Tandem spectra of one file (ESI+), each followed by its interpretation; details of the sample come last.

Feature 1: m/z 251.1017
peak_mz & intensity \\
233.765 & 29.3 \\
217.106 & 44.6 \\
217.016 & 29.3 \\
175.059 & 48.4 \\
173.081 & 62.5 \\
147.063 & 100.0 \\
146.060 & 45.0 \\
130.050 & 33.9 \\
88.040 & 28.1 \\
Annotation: Best ion formula, uncertain: C12H15N2O4+. This scan alone may not settle the call. Much of the strong signal is not assigned to this ion. It comes off at 2.9 min. Energy setting: 35.

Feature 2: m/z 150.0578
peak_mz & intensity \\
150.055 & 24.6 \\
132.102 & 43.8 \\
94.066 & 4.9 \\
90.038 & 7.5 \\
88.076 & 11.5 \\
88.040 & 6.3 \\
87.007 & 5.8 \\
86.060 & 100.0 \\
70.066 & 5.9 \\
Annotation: Fragments with one fitting formula: 88.076 C4H10NO+, 88.040 C3H6NO2+, 86.060 C4H8NO+, 70.066 C4H8N+. The spectrum may be mixed. It comes off at 3.0 min. Energy setting: 35.

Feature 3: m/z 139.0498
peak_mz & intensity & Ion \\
139.050 & 12.5 & precursor \\
133.164 & 1.4 &  \\
131.134 & 1.9 &  \\
121.074 & 1.9 &  \\
121.040 & 100.0 & C6H5N2O+ loss of H2O \\
93.045 & 2.8 &  \\
75.908 & 1.3 &  \\
Annotation: Likely Urocanic acid, O=C(O)C=Cc1cnc[nH]1 or a close isomer (C6H6N2O2, [M+H]+). Likely class: Azoles. It comes off at 3.3 min. Energy setting: 35.
Ranked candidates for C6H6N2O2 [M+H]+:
- 39% Urocanic acid, O=C(O)C=Cc1cnc[nH]1
- 61% not listed

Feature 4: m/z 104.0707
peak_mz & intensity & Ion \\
104.071 & 77.1 & precursor \\
87.992 & 2.3 &  \\
86.060 & 100.0 & C4H8NO+ loss of H2O \\
83.880 & 2.4 &  \\
75.045 & 4.7 & C3H7O2+ loss of CH3N \\
62.061 & 3.8 &  \\
58.066 & 5.5 & C3H8N+ loss of CH2O2 \\
57.034 & 18.4 & C3H5O+ loss of CH5NO \\
55.983 & 2.3 &  \\
Annotation: [M+H]+ of C4H9NO2; a weak lead is 3-aminoisobutanoic acid, CC(CN)C(=O)O or something close to it. It comes off at 3.1 min. Energy setting: 35.
Ranked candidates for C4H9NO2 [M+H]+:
- 40% 3-aminoisobutanoic acid, CC(CN)C(=O)O
- 60% not listed

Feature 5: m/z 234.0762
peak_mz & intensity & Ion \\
234.076 & 35.1 & precursor \\
217.107 & 6.4 &  \\
173.081 & 10.3 &  \\
163.004 & 4.2 & C3H8NaO4S+ loss of C4H9N \\
155.070 & 4.5 &  \\
144.993 & 100.0 & C3H6NaO3S+ loss of C4H11NO \\
142.104 & 7.9 &  \\
131.069 & 6.2 &  \\
114.073 & 3.7 &  \\
112.073 & 15.4 & C4H11NNaO+ \\
Annotation: Tentatively C[N+](C)(CCO)CCCS(=O)(=O)[O-] (C7H17NO4S, [M+Na]+). Likely class: Organic sulfonic acids and derivatives. It comes off at 3.6 min. Energy setting: 35.
Ranked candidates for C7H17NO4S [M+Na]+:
- 57% C[N+](C)(CCO)CCCS(=O)(=O)[O-]
- 43% not listed

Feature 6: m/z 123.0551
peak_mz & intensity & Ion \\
123.055 & 100.0 & precursor \\
96.045 & 2.9 & C5H6NO+ loss of HCN \\
80.050 & 6.4 & C5H6N+ loss of HNCO \\
Annotation: [M+H]+ of C6H6N2O, probably Nicotinamide, NC(=O)c1cccnc1. Likely class: Pyridines and derivatives. It comes off at 3.8 min. Energy setting: 35.
Ranked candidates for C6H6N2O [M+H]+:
- 88% Nicotinamide, NC(=O)c1cccnc1
- 8% Isonicotinamide, NC(=O)c1ccncc1
- 4% not listed

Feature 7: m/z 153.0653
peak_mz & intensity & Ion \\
153.065 & 100.0 & precursor \\
136.039 & 1.2 & C7H6NO2+ loss of NH3 \\
126.055 & 1.2 & C6H8NO2+ loss of HCN \\
122.024 & 1.9 & C6H4NO2+ loss of CH5N \\
110.060 & 0.9 & C6H8NO+ loss of HNCO \\
108.044 & 0.8 & C6H6NO+ loss of CH3NO \\
92.050 & 0.8 & C6H6N+ loss of CH3NO2 \\
81.883 & 0.8 &  \\
68.068 & 0.6 &  \\
61.998 & 0.7 &  \\
Annotation: [M+H]+ of C7H8N2O2, probably N1-Methyl-2-pyridone-5-carboxamide, Cn1cc(C(N)=O)ccc1=O. Likely class: Pyridines and derivatives. It comes off at 3.5 min. Energy setting: 35.
Ranked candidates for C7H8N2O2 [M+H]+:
- 89% N1-Methyl-2-pyridone-5-carboxamide, Cn1cc(C(N)=O)ccc1=O
- 11% not listed

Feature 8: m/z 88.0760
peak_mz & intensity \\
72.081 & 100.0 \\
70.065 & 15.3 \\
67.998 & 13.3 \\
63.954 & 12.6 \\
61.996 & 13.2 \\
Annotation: Likely formula C4H9NO ([M+H]+, ion C4H10NO+). It comes off at 4.2 min. Energy setting: 35.

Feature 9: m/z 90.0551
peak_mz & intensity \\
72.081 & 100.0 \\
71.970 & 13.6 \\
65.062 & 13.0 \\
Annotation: Best ion formula, uncertain: C3H8NO2+. May be an in-source fragment. Much of the strong signal is not assigned to this ion. The spectrum may be mixed. It comes off at 3.0 min. Energy setting: 35.

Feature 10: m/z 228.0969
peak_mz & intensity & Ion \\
210.112 & 1.4 &  \\
117.055 & 1.4 &  \\
112.084 & 1.7 &  \\
112.051 & 100.0 & C4H6N3O+ (piece *n1ccc(=N)nc1O) \\
112.022 & 1.4 &  \\
Annotation: [M+H]+ of C9H13N3O4, probably Deoxycytidine, N=c1ccn(C2CC(O)C(CO)O2)c(O)n1. It comes off at 4.3 min. Energy setting: 35.
Ranked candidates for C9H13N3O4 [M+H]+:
- 78% Deoxycytidine, N=c1ccn(C2CC(O)C(CO)O2)c(O)n1
- 22% not listed

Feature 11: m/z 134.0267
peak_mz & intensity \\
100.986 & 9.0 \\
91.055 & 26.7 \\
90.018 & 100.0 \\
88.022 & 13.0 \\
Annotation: Best ion formula, uncertain: C4H8NO2S+. Much of the strong signal is not assigned to this ion. It comes off at 3.4 min. Energy setting: 35.

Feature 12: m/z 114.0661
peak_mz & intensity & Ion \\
114.066 & 100.0 & precursor \\
104.082 & 0.5 &  \\
86.072 & 10.5 & C3H8N3+ loss of CO \\
72.045 & 2.0 & C3H6NO+ loss of CH2N2 \\
Annotation: [M+H]+ of C4H7N3O, probably Creatinine, CN1CC(=O)NC1=N. It comes off at 4.0 min. Energy setting: 35.
Ranked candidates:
- 71% Creatinine, CN1CC(=O)NC1=N as [M+H]+
- 5% Creatine, CN(CC(=O)O)C(=N)N as [M+H-H2O]+
- 24% not listed

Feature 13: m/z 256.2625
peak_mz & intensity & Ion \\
256.263 & 100.0 & precursor \\
239.138 & 8.5 &  \\
193.133 & 13.8 &  \\
116.107 & 2.4 & C6H14NO+ \\
102.091 & 6.6 & C5H12NO+ \\
89.060 & 1.1 &  \\
88.076 & 11.1 & C4H10NO+ \\
74.060 & 2.1 & C3H8NO+ \\
71.086 & 1.7 & C5H11+ \\
57.071 & 2.0 & C4H9+ \\
Annotation: Likely Palmitamide, CCCCCCCCCCCCCCCC(N)=O or a close isomer (C16H33NO, [M+H]+). Likely class: Fatty Acyls. It comes off at 3.6 min. Energy setting: 35.
Ranked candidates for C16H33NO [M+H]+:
- 86% Palmitamide, CCCCCCCCCCCCCCCC(N)=O
- 14% not listed

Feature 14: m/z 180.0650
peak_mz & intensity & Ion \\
147.117 & 27.9 &  \\
136.076 & 100.0 & C8H10NO+ loss of CO2 \\
121.146 & 20.8 &  \\
121.101 & 22.0 &  \\
120.011 & 21.4 &  \\
81.071 & 27.4 & C6H9+ loss of C3HNO3 \\
Annotation: Likely formula C9H9NO3 ([M+H]+, ion C9H10NO3+). It comes off at 2.9 min. Energy setting: 35.
Ranked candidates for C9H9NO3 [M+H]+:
- 18% 4-Acetamidobenzoic acid, CC(=O)Nc1ccc(C(=O)O)cc1
- 4% 2(3H)-Benzoxazolone, 6-methoxy-3-methyl-, COc1ccc2c(c1)oc(=O)n2C
- 78% not listed

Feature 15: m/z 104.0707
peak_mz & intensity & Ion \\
104.071 & 88.1 & precursor \\
98.106 & 2.2 &  \\
86.060 & 100.0 & C4H8NO+ loss of H2O \\
81.872 & 2.4 &  \\
79.986 & 2.1 &  \\
75.044 & 3.9 &  \\
58.066 & 4.5 & C3H8N+ loss of CH2O2 \\
57.937 & 2.1 &  \\
57.034 & 15.8 & C3H5O+ loss of CH5NO \\
Annotation: [M+H]+ of C4H9NO2; a weak lead is 3-aminoisobutanoic acid, CC(CN)C(=O)O or something close to it. It comes off at 4.2 min. Energy setting: 35.
Ranked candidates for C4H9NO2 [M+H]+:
- 40% 3-aminoisobutanoic acid, CC(CN)C(=O)O
- 60% not listed

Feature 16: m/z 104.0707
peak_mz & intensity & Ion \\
104.071 & 71.4 & precursor \\
86.060 & 100.0 & C4H8NO+ loss of H2O \\
75.045 & 2.5 &  \\
62.061 & 9.5 & C2H8NO+ loss of C2H2O \\
58.066 & 6.8 & C3H8N+ loss of CH2O2 \\
57.034 & 18.6 & C3H5O+ loss of CH5NO \\
Annotation: [M+H]+ of C4H9NO2; a weak lead is 3-aminoisobutanoic acid, CC(CN)C(=O)O or something close to it. It comes off at 2.7 min. Energy setting: 35.
Ranked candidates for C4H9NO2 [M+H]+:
- 40% 3-aminoisobutanoic acid, CC(CN)C(=O)O
- 60% not listed

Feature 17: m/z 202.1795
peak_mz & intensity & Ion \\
202.180 & 100.0 & precursor \\
185.137 & 0.7 &  \\
160.042 & 0.6 &  \\
146.117 & 1.9 & C7H16NO2+ loss of C4H8 \\
123.117 & 2.2 & C9H15+ loss of C2H9NO2 \\
102.091 & 37.3 & C5H12NO+ \\
102.064 & 0.6 &  \\
85.065 & 1.8 & C5H9O+ \\
83.086 & 0.5 &  \\
62.061 & 8.8 & C2H8NO+ \\
Annotation: [M+H]+ of C11H23NO2, probably 4-Hydroxy-1-(2-hydroxyethyl)-2,2,6,6-tetramethylpiperidine, CC1(C)CC(O)CC(C)(C)N1CCO. Likely class: Piperidines. It comes off at 2.8 min. Energy setting: 35.
Ranked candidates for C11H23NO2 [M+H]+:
- 78% 4-Hydroxy-1-(2-hydroxyethyl)-2,2,6,6-tetramethylpiperidine, CC1(C)CC(O)CC(C)(C)N1CCO
- 4% 1-(2-hydroxyethyl)-2,2,5,6-tetramethylpiperidin-4-ol, CC1C(O)CC(C)(C)N(CCO)C1C
- 4% 1-(2-hydroxyethyl)-2,2,5,5-tetramethylpiperidin-4-ol, CC1(C)CN(CCO)C(C)(C)CC1O
- 14% not listed

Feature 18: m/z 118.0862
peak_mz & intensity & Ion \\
102.055 & 21.0 & C4H8NO2+ loss of CH4 \\
92.554 & 14.0 &  \\
81.822 & 11.0 &  \\
80.158 & 11.5 &  \\
74.552 & 10.5 &  \\
74.061 & 100.0 & C3H8NO+ loss of C2H4O \\
Annotation: Ion formula C5H12NO2+; adduct and structure open. It comes off at 2.8 min. Energy setting: 35.

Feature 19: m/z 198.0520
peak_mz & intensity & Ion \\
198.054 & 1.0 & precursor \\
181.060 & 1.1 &  \\
181.026 & 100.0 & C5H10O5P+ loss of NH3 \\
180.999 & 1.4 &  \\
180.962 & 1.6 &  \\
83.049 & 1.4 &  \\
Annotation: Best ion formula, uncertain: C5H13NO5P+. It comes off at 2.7 min. Energy setting: 35.

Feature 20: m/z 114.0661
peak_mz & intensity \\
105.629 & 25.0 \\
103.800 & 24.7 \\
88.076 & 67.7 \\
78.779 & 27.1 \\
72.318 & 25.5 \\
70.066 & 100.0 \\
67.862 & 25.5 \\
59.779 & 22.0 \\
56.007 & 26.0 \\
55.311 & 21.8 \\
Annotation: Ion formula C4H8N3O+; adduct and structure open. This scan alone may not settle the call. Much of the strong signal is not assigned to this ion. It comes off at 4.1 min. Energy setting: 35.

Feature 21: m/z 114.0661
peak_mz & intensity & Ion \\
114.066 & 100.0 & precursor \\
104.082 & 0.8 &  \\
86.072 & 10.8 & C3H8N3+ loss of CO \\
72.045 & 1.5 & C3H6NO+ loss of CH2N2 \\
Annotation: [M+H]+ of C4H7N3O, probably Creatinine, CN1CC(=O)NC1=N. It comes off at 3.7 min. Energy setting: 35.
Ranked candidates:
- 71% Creatinine, CN1CC(=O)NC1=N as [M+H]+
- 5% Creatine, CN(CC(=O)O)C(=N)N as [M+H-H2O]+
- 24% not listed

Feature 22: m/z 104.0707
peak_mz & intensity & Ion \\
104.071 & 89.8 & precursor \\
86.060 & 100.0 & C4H8NO+ loss of H2O \\
58.066 & 7.4 & C3H8N+ loss of CH2O2 \\
57.034 & 16.0 & C3H5O+ loss of CH5NO \\
56.903 & 2.3 &  \\
Annotation: [M+H]+ of C4H9NO2; a weak lead is 3-aminoisobutanoic acid, CC(CN)C(=O)O or something close to it. It comes off at 3.8 min. Energy setting: 35.
Ranked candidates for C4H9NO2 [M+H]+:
- 40% 3-aminoisobutanoic acid, CC(CN)C(=O)O
- 60% not listed

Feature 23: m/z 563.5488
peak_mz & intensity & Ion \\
97.101 & 18.1 & C7H13+ \\
95.086 & 26.7 & C7H11+ \\
93.070 & 29.1 & C7H9+ \\
83.086 & 43.5 & C6H11+ \\
81.070 & 30.3 & C6H9+ \\
79.055 & 22.0 & C6H7+ \\
71.086 & 17.6 & C5H11+ \\
69.070 & 100.0 & C5H9+ \\
67.055 & 23.8 & C5H7+ \\
57.071 & 29.7 & C4H9+ \\
Annotation: A weak lead: FA 18:1 amide, C18H35NO, [2M+H]+. This ion alone may not settle the call. It comes off at 3.0 min. Energy setting: 70.

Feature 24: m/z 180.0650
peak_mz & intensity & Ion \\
136.076 & 100.0 & C8H10NO+ loss of CO2 \\
123.044 & 50.4 & C7H7O2+ loss of C2H3NO \\
77.084 & 21.3 &  \\
66.987 & 18.4 &  \\
Annotation: Likely formula C9H9NO3 ([M+H]+, ion C9H10NO3+). The spectrum may be mixed. It comes off at 3.3 min. Energy setting: 35.
Ranked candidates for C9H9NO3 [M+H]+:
- 31% Erbstatin, O=CNC=Cc1cc(O)ccc1O
- 7% 2(3H)-Benzoxazolone, 6-methoxy-3-methyl-, COc1ccc2c(c1)oc(=O)n2C
- 62% not listed

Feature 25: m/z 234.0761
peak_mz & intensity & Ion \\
234.075 & 30.9 & precursor \\
217.107 & 7.9 &  \\
198.223 & 4.6 &  \\
173.081 & 8.4 &  \\
163.004 & 6.2 & C3H8NaO4S+ loss of C4H9N \\
155.070 & 5.0 &  \\
144.993 & 100.0 & C3H6NaO3S+ loss of C4H11NO \\
142.104 & 5.5 &  \\
112.073 & 12.3 & C4H11NNaO+ \\
111.045 & 2.1 &  \\
Annotation: Tentatively C[N+](C)(CCO)CCCS(=O)(=O)[O-] (C7H17NO4S, [M+Na]+). Likely class: Organic sulfonic acids and derivatives. It comes off at 3.9 min. Energy setting: 35.
Ranked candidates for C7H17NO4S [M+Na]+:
- 58% C[N+](C)(CCO)CCCS(=O)(=O)[O-]
- 42% not listed

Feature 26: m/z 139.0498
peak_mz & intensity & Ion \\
139.050 & 8.6 & precursor \\
122.024 & 1.6 &  \\
121.077 & 2.1 &  \\
121.040 & 100.0 & C6H5N2O+ loss of H2O \\
121.007 & 1.1 &  \\
111.056 & 1.3 &  \\
93.045 & 3.3 &  \\
Annotation: Likely Urocanic acid, O=C(O)C=Cc1cnc[nH]1 or a close isomer (C6H6N2O2, [M+H]+). It comes off at 2.8 min. Energy setting: 35.
Ranked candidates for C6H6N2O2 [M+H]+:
- 39% Urocanic acid, O=C(O)C=Cc1cnc[nH]1
- 61% not listed

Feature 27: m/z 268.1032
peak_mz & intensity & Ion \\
211.806 & 4.5 &  \\
136.062 & 100.0 & C5H6N5+ \\
91.286 & 5.5 &  \\
85.312 & 4.3 &  \\
56.793 & 3.5 &  \\
Annotation: Ion formula C10H14N5O4+; adduct and structure open. This scan alone may not settle the call. It comes off at 3.2 min. Energy setting: 35.
Ranked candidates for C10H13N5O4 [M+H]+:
- 25% Adenosine, Nc1ncnc2c1ncn2C1OC(CO)C(O)C1O
- 4% 2-(6-aminopurin-9-yl)-5-methoxyoxolane-3,4-diol, COC1OC(n2cnc3c(N)ncnc32)C(O)C1O
- 4% 2-(hydroxymethyl)-5-(2-imino-1H-purin-9-yl)oxolane-3,4-diol, N=c1nc2c(c[nH]1)ncn2C1OC(CO)C(O)C1O
- 67% not listed

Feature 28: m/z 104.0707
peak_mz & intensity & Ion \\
104.071 & 74.5 & precursor \\
86.060 & 100.0 & C4H8NO+ loss of H2O \\
86.039 & 2.5 &  \\
75.044 & 2.9 &  \\
58.066 & 4.6 & C3H8N+ loss of CH2O2 \\
57.034 & 15.7 & C3H5O+ loss of CH5NO \\
Annotation: [M+H]+ of C4H9NO2; a weak lead is 3-aminoisobutanoic acid, CC(CN)C(=O)O or something close to it. It comes off at 3.5 min. Energy setting: 35.
Ranked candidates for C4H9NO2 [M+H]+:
- 40% 3-aminoisobutanoic acid, CC(CN)C(=O)O
- 60% not listed

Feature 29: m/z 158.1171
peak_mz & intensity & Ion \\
158.117 & 100.0 & precursor \\
140.070 & 2.2 &  \\
112.076 & 0.8 & C6H10NO+ loss of C2H6O \\
98.060 & 3.1 & C5H8NO+ loss of C3H8O \\
95.086 & 3.5 & C7H11+ loss of CH5NO2 \\
83.050 & 1.4 & C5H7O+ loss of C3H9NO \\
58.066 & 0.5 & C3H8N+ \\
Annotation: Likely formula C8H15NO2 ([M+H]+, ion C8H16NO2+). It comes off at 3.6 min. Energy setting: 35.

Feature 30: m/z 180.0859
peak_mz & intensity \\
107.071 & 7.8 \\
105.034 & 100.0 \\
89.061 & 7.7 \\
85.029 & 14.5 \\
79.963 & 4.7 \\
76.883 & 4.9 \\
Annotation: Best ion formula, uncertain: C6H14NO5+. Much of the strong signal is not assigned to this ion. The spectrum may be mixed. It comes off at 3.4 min. Energy setting: 35.

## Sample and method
Organism or sample type: Mus musculus
Instrument: Thermo Q Exactive Orbitrap
Study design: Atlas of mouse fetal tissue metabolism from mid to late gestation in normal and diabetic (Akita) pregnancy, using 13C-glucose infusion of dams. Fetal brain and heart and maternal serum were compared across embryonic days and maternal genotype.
Treatment: 13C-glucose infusion of dam for 3 hours
Genotype: wild type dam
Material: maternal serum
Health: normal pregnancy (euglycemic)
Time: embryonic day 15
Dataset: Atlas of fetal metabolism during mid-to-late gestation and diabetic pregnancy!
